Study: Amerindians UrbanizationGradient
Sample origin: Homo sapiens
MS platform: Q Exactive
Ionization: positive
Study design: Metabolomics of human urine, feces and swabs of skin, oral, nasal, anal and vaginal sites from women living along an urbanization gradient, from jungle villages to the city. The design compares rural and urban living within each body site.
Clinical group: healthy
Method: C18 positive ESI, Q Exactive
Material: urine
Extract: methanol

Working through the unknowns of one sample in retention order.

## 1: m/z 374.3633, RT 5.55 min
56.050 5 C3H6N+
58.066 5 C3H8N+
74.060 8 C3H8NO+
88.076 12 C4H10NO+
118.086 4 C5H12NO2+
122.081 7 C4H12NO3+
326.342 28 C21H44NO+ loss of CH4O2
333.224 4
356.352 4 C22H46NO2+ loss of H2O
374.363 100 C22H48NO3+ (precursor)
What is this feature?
Tentatively N,N-bis(2-hydroxyethyl)octadecan-1-amine oxide, CCCCCCCCCCCCCCCCCC[N+]([O-])(CCO)CCO or a related isomer (C22H47NO3, [M+H]+). Class: Organonitrogen compounds. Estimated probability 0.60.
Candidates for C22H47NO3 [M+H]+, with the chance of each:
  0.60 N,N-bis(2-hydroxyethyl)octadecan-1-amine oxide, CCCCCCCCCCCCCCCCCC[N+]([O-])(CCO)CCO
  0.40 not listed

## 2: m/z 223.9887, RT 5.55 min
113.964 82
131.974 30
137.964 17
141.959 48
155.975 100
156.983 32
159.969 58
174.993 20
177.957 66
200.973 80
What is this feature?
Reads as inorganic or metal-containing ion. Estimated probability 0.80.

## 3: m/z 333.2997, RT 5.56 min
57.070 45 C4H9+
69.070 3
71.086 45 C5H11+
85.101 26 C6H13+
89.060 100
90.063 3
99.117 3
107.070 6 C4H11O3+
133.086 15
151.097 48 C6H15O4+
Identity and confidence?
Tentatively 2-[2-(2-tridecoxyethoxy)ethoxy]ethanol, CCCCCCCCCCCCCOCCOCCOCCO or a related isomer (C19H40O4, [M+H]+). Class: Organooxygen compounds. Estimated probability 0.65.
Candidates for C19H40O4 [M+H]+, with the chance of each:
  0.65 2-[2-(2-tridecoxyethoxy)ethoxy]ethanol, CCCCCCCCCCCCCOCCOCCOCCO
  0.04 2-[2-[2-(11-methyldodecoxy)ethoxy]ethoxy]ethanol, CC(C)CCCCCCCCCCOCCOCCOCCO
  0.31 not listed

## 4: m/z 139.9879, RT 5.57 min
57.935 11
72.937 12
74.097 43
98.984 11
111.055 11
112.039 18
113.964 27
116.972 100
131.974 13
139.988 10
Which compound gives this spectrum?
Reads as inorganic or metal-containing ion. Estimated probability 0.80.

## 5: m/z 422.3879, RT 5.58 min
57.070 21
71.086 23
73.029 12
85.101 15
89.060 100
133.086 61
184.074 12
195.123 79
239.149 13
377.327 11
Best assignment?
Low-mass fragments fit 89.060 C4H9O2+, 85.101 C6H13+, 73.029 C3H5O2+, 71.086 C5H11+, 57.070 C4H9+. Possible markers: 89.060 (polyethylene glycol unit).

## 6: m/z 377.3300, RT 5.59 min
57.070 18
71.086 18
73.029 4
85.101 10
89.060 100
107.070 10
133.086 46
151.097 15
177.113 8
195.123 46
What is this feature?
Low-mass fragments fit 107.070 C4H11O3+, 89.060 C4H9O2+, 85.101 C6H13+, 71.086 C5H11+, 57.070 C4H9+. Possible markers: 89.060 (polyethylene glycol unit).

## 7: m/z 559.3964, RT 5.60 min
59.050 4 C3H7O+
81.070 1 C6H9+
87.044 1 C4H7O2+
245.152 1 C14H22NaO2+
281.174 1
335.220 2 C18H32NaO4+
337.235 28 C18H34NaO4+
338.241 1
541.385 3 C32H54NaO5+ loss of H2O
559.397 100 C32H56NaO6+ (precursor)
What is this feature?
Ion formula probably C32H56NaO6+. This scan alone may not settle the call. Estimated probability 0.72.

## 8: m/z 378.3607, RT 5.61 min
57.071 33 C4H9+
71.086 29 C5H11+
73.029 27 C3H5O2+
85.101 21 C6H13+
89.060 100
133.086 43
151.097 33 C6H15O4+
195.123 35
255.233 20
332.292 10
What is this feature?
Tentatively 2-[2-(2-pentadecoxyethoxy)ethoxy]ethanol, CCCCCCCCCCCCCCCOCCOCCOCCO or a related isomer (C21H44O4, [M+NH4]+). Class: Organooxygen compounds. Estimated probability 0.67.
Candidates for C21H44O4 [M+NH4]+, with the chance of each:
  0.67 2-[2-(2-pentadecoxyethoxy)ethoxy]ethanol, CCCCCCCCCCCCCCCOCCOCCOCCO
  0.33 not listed

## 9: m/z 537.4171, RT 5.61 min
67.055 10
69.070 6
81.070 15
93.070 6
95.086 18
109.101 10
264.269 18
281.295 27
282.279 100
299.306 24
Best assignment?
Low-mass fragments fit 109.101 C8H13+, 95.086 C7H11+, 93.070 C7H9+, 81.070 C6H9+, 69.070 C5H9+, 67.055 C5H7+.

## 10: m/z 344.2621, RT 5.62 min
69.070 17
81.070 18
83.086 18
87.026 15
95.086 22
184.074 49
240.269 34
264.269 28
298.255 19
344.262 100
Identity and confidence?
Low-mass fragments fit 95.086 C7H11+, 83.086 C6H11+, 81.070 C6H9+, 69.070 C5H9+.

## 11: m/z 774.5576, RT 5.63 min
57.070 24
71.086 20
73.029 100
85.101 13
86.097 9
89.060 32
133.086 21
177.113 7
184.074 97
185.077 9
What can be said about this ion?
Low-mass fragments fit 89.060 C4H9O2+, 86.097 C5H12N+, 85.101 C6H13+, 73.029 C3H5O2+, 71.086 C5H11+, 57.070 C4H9+. Possible markers: 89.060 (polyethylene glycol unit).

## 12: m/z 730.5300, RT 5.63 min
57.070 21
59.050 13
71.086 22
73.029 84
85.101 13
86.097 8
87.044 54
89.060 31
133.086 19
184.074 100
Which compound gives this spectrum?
Formula candidates: C40H76NO8S+, score 0.15. Low-mass fragments fit 89.060 C4H9O2+, 87.044 C4H7O2+, 86.097 C5H12N+, 85.101 C6H13+, 73.029 C3H5O2+, 71.086 C5H11+, 59.050 C3H7O+, 57.070 C4H9+. Possible markers: 89.060 (polyethylene glycol unit).

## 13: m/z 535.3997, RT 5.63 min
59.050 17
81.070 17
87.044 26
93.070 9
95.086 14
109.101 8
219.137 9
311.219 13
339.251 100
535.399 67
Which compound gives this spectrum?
Ion formula probably C32H55O6+. This scan alone may not settle the call.

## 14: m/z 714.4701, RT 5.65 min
59.050 11 C3H7O+
87.044 8 C4H7O2+
141.066 20 C6H9N2O2+
159.077 100 C6H11N2O3+
259.169 14 C17H23O2+
260.174 12
307.129 67 C15H19N2O5+
308.133 6
363.191 8 C19H27N2O5+
473.192 61 C24H29N2O8+
Best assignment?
[M+NH4]+ of C40H60N2O8, probably Antioxidant 697, CC(C)(C)c1cc(CCC(=O)OCCNC(=O)C(=O)NCCOC(=O)CCc2cc(C(C)(C)C)c(O)c(C(C)(C)C)c2)cc(C(C)(C)C)c1O. Class: Carboxylic acids and derivatives. Estimated probability 0.76.
Candidates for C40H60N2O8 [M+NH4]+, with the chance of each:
  0.76 Antioxidant 697, CC(C)(C)c1cc(CCC(=O)OCCNC(=O)C(=O)NCCOC(=O)CCc2cc(C(C)(C)C)c(O)c(C(C)(C)C)c2)cc(C(C)(C)C)c1O
  0.07 CC(C)(C)c1cc(CCC(=O)OCCN(CCOC(=O)CCc2cc(C(C)(C)C)c(O)c(C(C)(C)C)c2)C(=O)C(N)=O)cc(C(C)(C)C)c1O
  0.17 not listed

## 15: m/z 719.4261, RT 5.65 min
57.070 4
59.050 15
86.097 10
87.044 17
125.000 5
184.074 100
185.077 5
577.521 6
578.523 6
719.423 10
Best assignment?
Low-mass fragments fit 87.044 C4H7O2+, 86.097 C5H12N+, 59.050 C3H7O+.

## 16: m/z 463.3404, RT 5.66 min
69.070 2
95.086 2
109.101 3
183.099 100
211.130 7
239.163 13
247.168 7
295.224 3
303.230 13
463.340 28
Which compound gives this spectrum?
Formula candidates: C26H48NaO5+, score 0.10.

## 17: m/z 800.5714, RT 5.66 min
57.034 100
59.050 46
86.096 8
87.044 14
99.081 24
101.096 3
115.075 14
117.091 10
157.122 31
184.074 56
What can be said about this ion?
Low-mass fragments fit 87.044 C4H7O2+, 86.096 C5H12N+, 59.050 C3H7O+, 57.034 C3H5O+.

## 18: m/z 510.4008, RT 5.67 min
57.070 38 C4H9+
71.086 36 C5H11+
73.029 79 C3H5O2+
85.101 25 C6H13+
89.060 100 C4H9O2+
133.086 68 C6H13O3+
177.112 21 C8H17O4+
283.175 49 C12H27O7+
465.379 11 C25H53O7+ loss of CH3NO
510.399 10 C26H56NO8+ (precursor)
Annotation?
Likely formula C26H52O8 ([M+NH4]+, ion C26H56NO8+). Estimated probability 0.89.
Candidates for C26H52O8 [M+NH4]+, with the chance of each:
  0.30 CCCCCCCCCCCCCC(=O)OCCOCCOCCOCCOCCOCCO
  0.70 not listed

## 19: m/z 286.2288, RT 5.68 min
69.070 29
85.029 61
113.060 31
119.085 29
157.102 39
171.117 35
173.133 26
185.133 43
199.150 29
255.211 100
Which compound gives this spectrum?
Low-mass fragments fit 173.133 C13H17+, 171.117 C13H15+, 157.102 C12H13+, 119.085 C9H11+, 85.029 C4H5O2+, 69.070 C5H9+.

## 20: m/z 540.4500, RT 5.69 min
57.070 6 C4H9+
71.086 6 C5H11+
81.070 6 C6H9+
89.060 100
95.086 7 C7H11+
133.086 77
177.112 21
264.269 8 C18H34N+
265.272 11
327.201 40 C14H31O8+
What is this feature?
Tentatively CCCCCCCCCCCCCCOCCOCCOCCOCCOCCOCCOCCO or a related isomer (C28H58O8, [M+NH4]+). Class: Organooxygen compounds. Estimated probability 0.58.
Candidates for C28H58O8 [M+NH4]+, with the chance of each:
  0.58 CCCCCCCCCCCCCCOCCOCCOCCOCCOCCOCCOCCO
  0.42 not listed

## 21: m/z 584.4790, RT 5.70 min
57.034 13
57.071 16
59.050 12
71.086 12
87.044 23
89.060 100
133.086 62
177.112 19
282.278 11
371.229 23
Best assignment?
Low-mass fragments fit 89.060 C4H9O2+, 87.044 C4H7O2+, 71.086 C5H11+, 59.050 C3H7O+, 57.071 C4H9+, 57.034 C3H5O+. Possible markers: 89.060 (polyethylene glycol unit).

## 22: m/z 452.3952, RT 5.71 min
57.034 5 C3H5O+
57.070 6 C4H9+
71.086 9 C5H11+
85.101 6 C6H13+
89.060 100
133.086 62
151.097 5 C6H15O4+
177.113 10
195.123 4 C8H19O5+
239.149 55 C10H23O6+
Annotation?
Likely CCCCCCCCCCCCCCOCCOCCOCCOCCOCCO or a close isomer (C24H50O6, [M+NH4]+). Class: Organooxygen compounds. Estimated probability 0.75.
Candidates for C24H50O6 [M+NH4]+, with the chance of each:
  0.75 CCCCCCCCCCCCCCOCCOCCOCCOCCOCCO
  0.25 not listed

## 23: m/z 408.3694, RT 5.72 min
57.070 14 C4H9+
71.086 15 C5H11+
85.101 9 C6H13+
89.060 100
107.070 9 C4H11O3+
133.086 44
151.096 9 C6H15O4+
177.112 9
195.123 94 C8H19O5+
391.342 7 C22H47O5+ loss of NH3
Annotation?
Tentatively 2-[2-[2-(2-tetradecoxyethoxy)ethoxy]ethoxy]ethanol, CCCCCCCCCCCCCCOCCOCCOCCOCCO or a related isomer (C22H46O5, [M+NH4]+). Class: Organooxygen compounds. Estimated probability 0.63.
Candidates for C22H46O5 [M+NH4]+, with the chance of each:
  0.63 2-[2-[2-(2-tetradecoxyethoxy)ethoxy]ethoxy]ethanol, CCCCCCCCCCCCCCOCCOCCOCCOCCO
  0.37 not listed

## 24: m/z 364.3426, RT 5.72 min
57.070 12 C4H9+
71.086 12 C5H11+
73.029 3
85.101 10 C6H13+
89.060 96
107.070 7 C4H11O3+
133.086 17
151.097 100 C6H15O4+
152.101 3
347.316 4
Identity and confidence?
Tentatively 2-[2-(2-tetradecoxyethoxy)ethoxy]ethanol, CCCCCCCCCCCCCCOCCOCCOCCO or a related isomer (C20H42O4, [M+NH4]+). Class: Organooxygen compounds. Estimated probability 0.60.
Candidates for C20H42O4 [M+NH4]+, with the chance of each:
  0.60 2-[2-(2-tetradecoxyethoxy)ethoxy]ethanol, CCCCCCCCCCCCCCOCCOCCOCCO
  0.40 not listed

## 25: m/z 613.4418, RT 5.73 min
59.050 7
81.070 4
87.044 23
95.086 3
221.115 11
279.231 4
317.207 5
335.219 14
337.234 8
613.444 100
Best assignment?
Low-mass fragments fit 95.086 C7H11+, 87.044 C4H7O2+, 81.070 C6H9+, 59.050 C3H7O+.

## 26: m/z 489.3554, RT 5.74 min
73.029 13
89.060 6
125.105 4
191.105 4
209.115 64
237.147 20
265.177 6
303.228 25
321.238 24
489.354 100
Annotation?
Low-mass fragments fit 89.060 C4H9O2+, 73.029 C3H5O2+.

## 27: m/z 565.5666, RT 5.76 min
281.295 29 C18H37N2+
282.279 94 C18H36NO+
299.305 28 C18H39N2O+
309.327 31 C20H41N2+
310.310 100 C20H40NO+
327.337 30 C20H43N2O+
339.252 23
340.255 38
341.258 18
565.567 10 C36H73N2O2+ (precursor)
Annotation?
Likely N-[2-(hexadecanoylamino)ethyl]octadecanamide, CCCCCCCCCCCCCCCCCC(=O)NCCNC(=O)CCCCCCCCCCCCCCC or a close isomer (C36H72N2O2, [M+H]+). Estimated probability 0.72.
Candidates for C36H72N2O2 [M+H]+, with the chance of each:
  0.72 N-[2-(hexadecanoylamino)ethyl]octadecanamide, CCCCCCCCCCCCCCCCCC(=O)NCCNC(=O)CCCCCCCCCCCCCCC
  0.28 not listed

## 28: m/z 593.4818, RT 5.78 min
67.055 63 C5H7+
69.070 36 C5H9+
81.070 100 C6H9+
95.086 95 C7H11+
97.101 37 C7H13+
109.101 55 C8H13+
121.101 50 C9H13+
279.231 42 C18H31O2+
310.310 83
557.456 40 C36H61O4+ loss of 2 H2O
Which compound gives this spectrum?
Ion formula probably C36H65O6+. Estimated probability 0.50.

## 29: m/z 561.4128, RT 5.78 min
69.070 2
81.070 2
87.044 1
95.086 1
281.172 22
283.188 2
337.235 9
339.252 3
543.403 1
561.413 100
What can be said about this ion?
Formula candidates: C29H57N2O8+, score 0.42. Low-mass fragments fit 81.070 C6H9+, 69.070 C5H9+.

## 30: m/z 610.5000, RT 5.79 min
67.055 60 C5H7+
69.070 35 C5H9+
81.070 100 C6H9+
93.070 32 C7H9+
95.086 90 C7H11+
97.101 33 C7H13+
109.101 45 C8H13+
121.101 43 C9H13+
123.117 31 C9H15+
279.232 51 C18H31O2+
Which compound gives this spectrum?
Tentatively the lipid FA 36:4;O4 (C36H64O6, [M+NH4]+). Estimated probability 0.52.

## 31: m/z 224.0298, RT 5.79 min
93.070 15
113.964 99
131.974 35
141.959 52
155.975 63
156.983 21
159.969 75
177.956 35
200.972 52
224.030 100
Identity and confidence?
Reads as inorganic or metal-containing ion. Estimated probability 0.80.

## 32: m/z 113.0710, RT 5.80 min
54.034 11 C3H4N+ loss of C2H5NO
70.066 4
71.061 16 C3H7N2+ loss of C2H2O
72.081 3
83.061 100 C4H7N2+ loss of CH2O
86.071 5
89.002 3
95.061 5 C5H7N2+ loss of H2O
96.081 3
113.071 14 C5H9N2O+ (precursor)
What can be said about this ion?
Likely formula C5H8N2O ([M+H]+, ion C5H9N2O+). Estimated probability 0.76.

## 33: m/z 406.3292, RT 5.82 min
57.070 3
67.055 3
69.070 2
81.070 4 C6H9+
95.086 6 C7H11+
109.101 3
283.263 3
360.324 93 C22H43NNaO+ loss of CH2O2
361.326 8
406.330 100 C23H45NNaO3+ (precursor)
Which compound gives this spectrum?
Ion formula C23H45NNaO3+; adduct and structure open. This scan alone may not settle the call. Estimated probability 0.90.
Candidates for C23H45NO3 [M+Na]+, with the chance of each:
  0.23 Serinolamide A, CCCCCCCCCCCCCC=CCCC(=O)N(C)C(CO)COC
  0.03 11-(dodecanoylamino)undecanoic acid, CCCCCCCCCCCC(=O)NCCCCCCCCCCC(=O)O
  0.74 not listed

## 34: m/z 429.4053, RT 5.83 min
60.081 11 C3H10N+
81.070 12 C6H9+
83.086 18 C6H11+
85.029 100 C4H5O2+
97.101 11 C7H13+
111.117 6 C8H15+
303.304 6 C22H39+
321.316 18 C22H41O+
338.342 86 C22H44NO+ loss of C3H9NO2
339.345 6
Best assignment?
Ion formula C25H53N2O3+; adduct and structure open. This scan alone may not settle the call. Estimated probability 0.95.
